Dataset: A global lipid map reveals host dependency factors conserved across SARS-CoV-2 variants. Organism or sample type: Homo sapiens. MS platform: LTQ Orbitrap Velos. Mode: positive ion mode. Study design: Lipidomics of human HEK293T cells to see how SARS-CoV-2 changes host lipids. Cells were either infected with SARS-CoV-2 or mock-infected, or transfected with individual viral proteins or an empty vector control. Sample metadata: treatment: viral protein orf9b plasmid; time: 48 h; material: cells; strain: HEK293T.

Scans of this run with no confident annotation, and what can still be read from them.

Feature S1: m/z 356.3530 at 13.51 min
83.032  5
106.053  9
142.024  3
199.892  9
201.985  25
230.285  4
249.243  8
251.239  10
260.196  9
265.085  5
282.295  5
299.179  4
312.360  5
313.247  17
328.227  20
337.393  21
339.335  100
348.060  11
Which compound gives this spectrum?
Tentative composition C22H46NO2+. Much of the strong signal is not assigned to this ion.

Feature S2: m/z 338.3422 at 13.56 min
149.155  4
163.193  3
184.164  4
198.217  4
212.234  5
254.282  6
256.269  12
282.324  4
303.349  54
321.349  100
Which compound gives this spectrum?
Composition C22H44NO+; not identified further. This scan alone may not settle the call. Much of the strong signal is not assigned to this ion.

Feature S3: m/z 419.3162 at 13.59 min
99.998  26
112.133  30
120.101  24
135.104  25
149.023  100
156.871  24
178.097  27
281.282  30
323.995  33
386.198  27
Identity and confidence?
Tentative composition C26H43O4+.

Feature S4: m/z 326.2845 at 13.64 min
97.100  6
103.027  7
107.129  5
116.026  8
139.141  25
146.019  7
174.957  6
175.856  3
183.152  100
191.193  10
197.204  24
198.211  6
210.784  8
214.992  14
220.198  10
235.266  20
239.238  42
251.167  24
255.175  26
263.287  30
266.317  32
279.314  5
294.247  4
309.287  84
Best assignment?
Tentative composition C23H36N+. This scan alone may not settle the call. Much of the strong signal is not assigned to this ion.

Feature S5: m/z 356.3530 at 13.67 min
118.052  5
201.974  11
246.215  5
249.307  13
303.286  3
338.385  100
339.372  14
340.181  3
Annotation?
Tentative composition C22H46NO2+. Much of the strong signal is not assigned to this ion.

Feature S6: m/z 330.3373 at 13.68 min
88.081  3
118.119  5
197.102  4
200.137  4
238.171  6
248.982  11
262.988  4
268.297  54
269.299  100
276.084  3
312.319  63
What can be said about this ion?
Tentative composition C20H44NO2+. Much of the strong signal is not assigned to this ion.

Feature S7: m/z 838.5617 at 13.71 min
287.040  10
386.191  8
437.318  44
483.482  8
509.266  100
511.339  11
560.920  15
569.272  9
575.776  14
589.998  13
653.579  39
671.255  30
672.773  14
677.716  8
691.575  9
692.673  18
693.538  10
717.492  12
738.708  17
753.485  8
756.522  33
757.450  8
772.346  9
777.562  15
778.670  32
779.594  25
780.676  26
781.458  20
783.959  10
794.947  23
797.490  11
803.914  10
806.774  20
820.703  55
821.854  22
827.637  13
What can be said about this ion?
Tentative composition C46H81NO10P+. This scan alone may not settle the call.

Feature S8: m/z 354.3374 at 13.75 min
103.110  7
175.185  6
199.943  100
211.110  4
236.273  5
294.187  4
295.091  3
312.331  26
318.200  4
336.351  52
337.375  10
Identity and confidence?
Tentative composition C22H44NO2+. This scan alone may not settle the call. Much of the strong signal is not assigned to this ion.
